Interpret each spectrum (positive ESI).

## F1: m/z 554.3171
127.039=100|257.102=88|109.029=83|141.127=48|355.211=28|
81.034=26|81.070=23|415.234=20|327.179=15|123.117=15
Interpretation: Likely formula C25H44O12 ([M+NH4]+, ion C25H48NO12+). A better scan would help confirm this. Confidence 0.92. Retention time: 9.5 min.
Peaks:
- m/z 81.034 C5H5O+
- m/z 81.070 C6H9+
- m/z 109.029 C6H5O2+
- m/z 123.117 C9H15+
- m/z 127.039 C6H7O3+
- m/z 141.127 C9H17O+
- m/z 257.102 C12H17O6+

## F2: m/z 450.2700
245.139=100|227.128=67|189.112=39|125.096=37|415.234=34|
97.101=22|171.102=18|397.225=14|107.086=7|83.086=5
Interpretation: Ion formula probably C21H40NO9+. Retention time: 7.7 min.
Peaks:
- m/z 83.086 C6H11+
- m/z 97.101 C7H13+
- m/z 107.086 C8H11+
- m/z 125.096 C8H13O+
- m/z 171.102 C9H15O3+
- m/z 189.112 C9H17O4+
- m/z 227.128 C12H19O4+
- m/z 245.139 C12H21O5+
- m/z 415.234 C21H35O8+ (H2O + NH3 lost)

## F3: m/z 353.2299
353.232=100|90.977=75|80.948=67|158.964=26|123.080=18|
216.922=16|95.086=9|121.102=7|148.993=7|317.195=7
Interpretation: Fragments with one fitting formula: 123.080 C8H11O+, 95.086 C7H11+. No confident formula. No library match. Retention time: 10.4 min.

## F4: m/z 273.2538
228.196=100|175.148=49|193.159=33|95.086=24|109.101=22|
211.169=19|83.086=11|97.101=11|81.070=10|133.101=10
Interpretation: Precursor loses C2H7N to 228.196. Fragments with one fitting formula: 109.101 C8H13+, 97.101 C7H13+, 95.086 C7H11+, 83.086 C6H11+, 81.070 C6H9+. Tentative formulas, best first: C15H33N2O2+, score 0.15. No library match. Retention time: 8.1 min.

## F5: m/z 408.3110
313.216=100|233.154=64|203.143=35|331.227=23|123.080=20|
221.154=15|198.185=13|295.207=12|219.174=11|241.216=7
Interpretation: Likely formula C24H38O4 ([M+NH4]+, ion C24H42NO4+). Confidence 0.83. Retention time: 10.6 min.
Peaks:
- m/z 123.080 C8H11O+
- m/z 198.185 C12H24NO+
- m/z 203.143 C14H19O+
- m/z 219.174 C15H23O+
- m/z 221.154 C14H21O2+
- m/z 233.154 C15H21O2+
- m/z 241.216 C15H29O2+
- m/z 295.207 C21H27O+
- m/z 313.216 C21H29O2+ (C3H13NO2 lost)
- m/z 331.227 C21H31O3+ (C3H11NO lost)

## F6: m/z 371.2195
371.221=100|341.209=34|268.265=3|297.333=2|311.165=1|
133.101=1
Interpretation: Ion formula probably C21H32NaO4+. Confidence 0.87. Retention time: 8.9 min.
Peaks:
- m/z 133.101 C10H13+
- m/z 341.209 C20H30NaO3+ (CH2O lost)
- m/z 371.221 C21H32NaO4+ (precursor)

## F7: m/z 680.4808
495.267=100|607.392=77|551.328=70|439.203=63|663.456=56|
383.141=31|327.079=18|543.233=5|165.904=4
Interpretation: Likely Tris(2,4-di-tert-butylphenyl)phosphate, CC(C)(C)c1ccc(OP(=O)(Oc2ccc(C(C)(C)C)cc2C(C)(C)C)Oc2ccc(C(C)(C)C)cc2C(C)(C)C)c(C(C)(C)C)c1 (C42H63O4P, [M+NH4]+). Confidence 0.84. Retention time: 12.4 min.
Peaks:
- m/z 327.079 C18H16O4P+
- m/z 383.141 C22H24O4P+
- m/z 439.203 C26H32O4P+
- m/z 495.267 C30H40O4P+
- m/z 551.328 C34H48O4P+
- m/z 607.392 C38H56O4P+ (C4H11N lost)
- m/z 663.456 C42H64O4P+ (NH3 lost)
Possible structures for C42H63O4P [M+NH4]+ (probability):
- Tris(2,4-di-tert-butylphenyl)phosphate, CC(C)(C)c1ccc(OP(=O)(Oc2ccc(C(C)(C)C)cc2C(C)(C)C)Oc2ccc(C(C)(C)C)cc2C(C)(C)C)c(C(C)(C)C)c1, p=0.84
- not listed, p=0.16

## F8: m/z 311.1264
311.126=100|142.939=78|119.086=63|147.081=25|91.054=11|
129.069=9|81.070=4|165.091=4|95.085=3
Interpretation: Fragments with one fitting formula: 119.086 C9H11+, 91.054 C7H7+, 81.070 C6H9+. No confident formula. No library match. Retention time: 10.7 min.

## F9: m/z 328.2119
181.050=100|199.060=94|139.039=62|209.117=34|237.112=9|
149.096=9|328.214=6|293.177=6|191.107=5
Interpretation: Likely formula C17H26O5 ([M+NH4]+, ion C17H30NO5+). Confidence 0.87. Retention time: 9.1 min.
Peaks:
- m/z 139.039 C7H7O3+
- m/z 149.096 C10H13O+
- m/z 199.060 C9H11O5+
- m/z 209.117 C12H17O3+
- m/z 328.214 C17H30NO5+ (precursor)

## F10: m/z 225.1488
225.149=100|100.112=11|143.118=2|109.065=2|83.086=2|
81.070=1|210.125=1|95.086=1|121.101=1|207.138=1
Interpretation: Likely formula C13H20O3 ([M+H]+, ion C13H21O3+). Retention time: 8.5 min.

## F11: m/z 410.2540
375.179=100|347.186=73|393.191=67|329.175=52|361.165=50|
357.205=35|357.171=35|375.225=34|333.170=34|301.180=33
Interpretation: Likely formula C22H32O6 ([M+NH4]+, ion C22H36NO6+). Retention time: 7.9 min.

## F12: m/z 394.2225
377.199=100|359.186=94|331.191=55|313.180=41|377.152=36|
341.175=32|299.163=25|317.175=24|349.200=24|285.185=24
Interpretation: Likely formula C21H28O6 ([M+NH4]+, ion C21H32NO6+). Confidence 0.95. Retention time: 8.2 min.
Peaks:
- m/z 285.185 C19H25O2+
- m/z 313.180 C20H25O3+ (CH7NO3 lost)
- m/z 317.175 C19H25O4+ (C2H7NO2 lost)
- m/z 331.191 C20H27O4+ (CH5NO2 lost)
- m/z 341.175 C21H25O4+ (2 H2O + NH3 lost)
- m/z 359.186 C21H27O5+ (H2O + NH3 lost)

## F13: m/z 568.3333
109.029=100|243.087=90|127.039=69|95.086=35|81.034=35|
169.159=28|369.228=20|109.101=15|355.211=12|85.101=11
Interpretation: Tentatively CCCCCCCCCCCC(=O)OC1C(O)C(COC(C)=O)OC(OCC(O)C(O)CO)C1OC(C)=O or a related isomer (C26H46O12, [M+NH4]+). Likely class: Saccharolipids. Confidence 0.52. Retention time: 9.9 min.
Peaks:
- m/z 81.034 C5H5O+
- m/z 85.101 C6H13+
- m/z 95.086 C7H11+
- m/z 109.029 C6H5O2+
- m/z 109.101 C8H13+
- m/z 127.039 C6H7O3+
- m/z 169.159 C11H21O+
- m/z 243.087 C11H15O6+

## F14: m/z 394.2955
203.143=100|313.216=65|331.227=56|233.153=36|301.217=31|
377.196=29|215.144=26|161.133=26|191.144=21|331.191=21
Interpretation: Likely formula C23H36O4 ([M+NH4]+, ion C23H40NO4+). Confidence 0.84. Retention time: 9.1 min.
Peaks:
- m/z 161.133 C12H17+
- m/z 191.144 C13H19O+
- m/z 203.143 C14H19O+
- m/z 215.144 C15H19O+
- m/z 233.153 C15H21O2+
- m/z 301.217 C20H29O2+ (C3H11NO2 lost)
- m/z 313.216 C21H29O2+ (C2H11NO2 lost)
- m/z 331.227 C21H31O3+ (C2H9NO lost)

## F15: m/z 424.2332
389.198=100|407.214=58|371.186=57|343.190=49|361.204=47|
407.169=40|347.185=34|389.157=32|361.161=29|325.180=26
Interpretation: Likely formula C22H30O7 ([M+NH4]+, ion C22H34NO7+). Confidence 0.86. Retention time: 7.7 min.
Peaks:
- m/z 325.180 C21H25O3+ (CH9NO4 lost)
- m/z 343.190 C21H27O4+ (CH7NO3 lost)
- m/z 347.185 C20H27O5+ (C2H7NO2 lost)
- m/z 371.186 C22H27O5+ (2 H2O + NH3 lost)

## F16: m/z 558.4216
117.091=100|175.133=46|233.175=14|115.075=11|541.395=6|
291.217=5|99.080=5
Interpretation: Tentatively PPG (9), CC(O)COC(C)COC(C)COC(C)COC(C)COC(C)COC(C)COC(C)COC(C)CO (C27H56O10, [M+NH4]+). Likely class: Organooxygen compounds. Confidence 0.67. Retention time: 8.2 min.
Peaks:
- m/z 99.080 C6H11O+
- m/z 115.075 C6H11O2+
- m/z 117.091 C6H13O2+
- m/z 175.133 C9H19O3+
- m/z 233.175 C12H25O4+
- m/z 291.217 C15H31O5+
- m/z 541.395 C27H57O10+ (NH3 lost)
Possible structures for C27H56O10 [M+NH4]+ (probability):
- PPG (9), CC(O)COC(C)COC(C)COC(C)COC(C)COC(C)COC(C)COC(C)COC(C)CO, p=0.67
- not listed, p=0.33

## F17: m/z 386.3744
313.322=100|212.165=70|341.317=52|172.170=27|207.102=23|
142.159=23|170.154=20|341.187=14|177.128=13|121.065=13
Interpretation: Ion formula probably C22H48N3O2+. Confidence 0.85. Retention time: 10.5 min.
Peaks:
- m/z 121.065 C8H9O+
- m/z 142.159 C9H20N+
- m/z 170.154 C10H20NO+
- m/z 172.170 C10H22NO+
- m/z 177.128 C12H17O+
- m/z 212.165 C12H22NO2+
- m/z 313.322 C19H41N2O+ (C3H7NO lost)
- m/z 341.317 C20H41N2O2+ (C2H7N lost)

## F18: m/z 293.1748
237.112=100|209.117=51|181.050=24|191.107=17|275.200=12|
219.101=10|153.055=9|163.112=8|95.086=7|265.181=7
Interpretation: Likely formula C17H24O4 ([M+H]+, ion C17H25O4+). Confidence 0.80. Retention time: 10.1 min.
Peaks:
- m/z 95.086 C7H11+
- m/z 153.055 C8H9O3+
- m/z 163.112 C11H15O+
- m/z 181.050 C9H9O4+
- m/z 191.107 C12H15O2+
- m/z 209.117 C12H17O3+ (C5H8O lost)
- m/z 219.101 C13H15O3+ (C4H10O lost)
- m/z 237.112 C13H17O4+ (C4H8 lost)
- m/z 265.181 C16H25O3+ (CO lost)

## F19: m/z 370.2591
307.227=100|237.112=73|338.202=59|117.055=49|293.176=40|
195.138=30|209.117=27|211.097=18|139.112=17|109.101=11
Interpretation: Likely formula C20H32O5 ([M+NH4]+, ion C20H36NO5+). Confidence 0.88. Retention time: 9.8 min.
Peaks:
- m/z 109.101 C8H13+
- m/z 117.055 C5H9O3+
- m/z 139.112 C9H15O+
- m/z 195.138 C12H19O2+
- m/z 209.117 C12H17O3+
- m/z 211.097 C11H15O4+
- m/z 293.176 C17H25O4+ (C3H11NO lost)
- m/z 307.227 C19H31O3+ (CH5NO2 lost)
Possible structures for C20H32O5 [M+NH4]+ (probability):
- CC(C)CCC(=O)C1(O)C(O)=C(C(=O)C(C)C)C(=O)C1CCC(C)C, p=0.30
- CC(C)CCC1C(=O)C(C(=O)C(C)C)=C(O)C(O)(CCC(C)C)C1=O, p=0.04
- not listed, p=0.66

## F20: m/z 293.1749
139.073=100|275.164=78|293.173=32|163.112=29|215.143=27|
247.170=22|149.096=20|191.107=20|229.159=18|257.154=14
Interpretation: Ion formula probably C17H25O4+. Confidence 0.87. Retention time: 8.1 min.
Peaks:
- m/z 149.096 C10H13O+
- m/z 163.112 C11H15O+
- m/z 191.107 C12H15O2+
- m/z 215.143 C15H19O+ (C2H6O3 lost)
- m/z 229.159 C16H21O+ (CH2O2 + H2O lost)
- m/z 247.170 C16H23O2+ (CH2O2 lost)
- m/z 257.154 C17H21O2+ (2 H2O lost)
- m/z 275.164 C17H23O3+ (H2O lost)
- m/z 293.173 C17H25O4+ (precursor)

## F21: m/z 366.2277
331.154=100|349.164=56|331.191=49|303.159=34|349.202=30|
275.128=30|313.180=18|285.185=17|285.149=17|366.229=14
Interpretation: Likely formula C20H28O5 ([M+NH4]+, ion C20H32NO5+). Retention time: 7.7 min.

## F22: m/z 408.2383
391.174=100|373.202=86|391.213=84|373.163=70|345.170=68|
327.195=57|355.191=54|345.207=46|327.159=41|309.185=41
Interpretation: Likely formula C22H30O6 ([M+NH4]+, ion C22H34NO6+). Confidence 0.90. Retention time: 7.7 min.
Peaks:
- m/z 309.185 C21H25O2+ (CH9NO4 lost)
- m/z 327.159 C20H23O4+ (C2H11NO2 lost)
- m/z 345.170 C20H25O5+ (C2H9NO lost)
- m/z 345.207 C21H29O4+ (CH5NO2 lost)
- m/z 355.191 C22H27O4+ (2 H2O + NH3 lost)
- m/z 373.202 C22H29O5+ (H2O + NH3 lost)
- m/z 391.213 C22H31O6+ (NH3 lost)

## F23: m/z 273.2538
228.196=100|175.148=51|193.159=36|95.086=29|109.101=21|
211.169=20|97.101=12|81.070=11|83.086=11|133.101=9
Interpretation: Precursor loses C2H7N to 228.196. Fragments with one fitting formula: 109.101 C8H13+, 97.101 C7H13+, 95.086 C7H11+, 83.086 C6H11+, 81.070 C6H9+. Tentative formulas, best first: C15H33N2O2+, score 0.18. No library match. Retention time: 8.0 min.

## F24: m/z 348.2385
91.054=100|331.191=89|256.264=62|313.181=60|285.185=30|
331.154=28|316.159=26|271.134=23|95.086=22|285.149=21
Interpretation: Ion formula probably C17H34NO6+. Retention time: 8.7 min.

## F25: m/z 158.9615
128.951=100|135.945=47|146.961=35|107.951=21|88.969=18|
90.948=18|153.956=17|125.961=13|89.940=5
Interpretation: Likely inorganic or metal-containing ion. Confidence 0.80. Retention time: 13.5 min.

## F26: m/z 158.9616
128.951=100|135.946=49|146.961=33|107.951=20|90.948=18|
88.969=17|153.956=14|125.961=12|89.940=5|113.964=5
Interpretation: Likely inorganic or metal-containing ion. Confidence 0.80. Retention time: 13.3 min.

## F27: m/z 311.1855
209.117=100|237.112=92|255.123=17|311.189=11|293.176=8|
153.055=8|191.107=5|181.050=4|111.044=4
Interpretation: Likely formula C17H26O5 ([M+H]+, ion C17H27O5+). Confidence 0.82. Retention time: 9.2 min.
Peaks:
- m/z 111.044 C6H7O2+
- m/z 153.055 C8H9O3+
- m/z 181.050 C9H9O4+
- m/z 191.107 C12H15O2+
- m/z 209.117 C12H17O3+
- m/z 237.112 C13H17O4+ (C4H10O lost)
- m/z 255.123 C13H19O5+ (C4H8 lost)
- m/z 311.189 C17H27O5+ (precursor)

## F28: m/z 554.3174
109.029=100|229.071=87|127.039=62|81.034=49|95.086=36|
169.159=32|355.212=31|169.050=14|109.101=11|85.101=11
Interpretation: Likely formula C25H44O12 ([M+NH4]+, ion C25H48NO12+). A better scan would help confirm this. Confidence 0.92. Retention time: 9.7 min.
Peaks:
- m/z 81.034 C5H5O+
- m/z 85.101 C6H13+
- m/z 95.086 C7H11+
- m/z 109.029 C6H5O2+
- m/z 109.101 C8H13+
- m/z 127.039 C6H7O3+
- m/z 169.050 C8H9O4+
- m/z 169.159 C11H21O+
- m/z 229.071 C10H13O6+

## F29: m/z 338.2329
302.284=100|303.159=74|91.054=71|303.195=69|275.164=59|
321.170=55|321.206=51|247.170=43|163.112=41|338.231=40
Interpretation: The ion is C19H32NO4+. Confidence 0.98. Retention time: 9.5 min.
Peaks:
- m/z 91.054 C7H7+
- m/z 163.112 C11H15O+
- m/z 247.170 C16H23O2+ (C3H9NO2 lost)
- m/z 275.164 C17H23O3+ (C2H9NO lost)
- m/z 303.195 C19H27O3+ (H2O + NH3 lost)
- m/z 321.206 C19H29O4+ (NH3 lost)
- m/z 338.231 C19H32NO4+ (precursor)

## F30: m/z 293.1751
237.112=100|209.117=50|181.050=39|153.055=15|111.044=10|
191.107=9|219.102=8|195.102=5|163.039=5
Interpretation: Likely formula C17H24O4 ([M+H]+, ion C17H25O4+). Confidence 0.84. Retention time: 10.0 min.
Peaks:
- m/z 111.044 C6H7O2+
- m/z 153.055 C8H9O3+
- m/z 163.039 C9H7O3+
- m/z 181.050 C9H9O4+
- m/z 191.107 C12H15O2+
- m/z 195.102 C11H15O3+ (C6H10O lost)
- m/z 209.117 C12H17O3+ (C5H8O lost)
- m/z 219.102 C13H15O3+ (C4H10O lost)
- m/z 237.112 C13H17O4+ (C4H8 lost)

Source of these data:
Source given for the study: Ocean Environmental Samples
Mass spectrometer: Q Exactive
Sample: method: Q Exactive LC-MS
Dataset: 220420 PlumesBlooms EnvMetabOrbi
MassIVE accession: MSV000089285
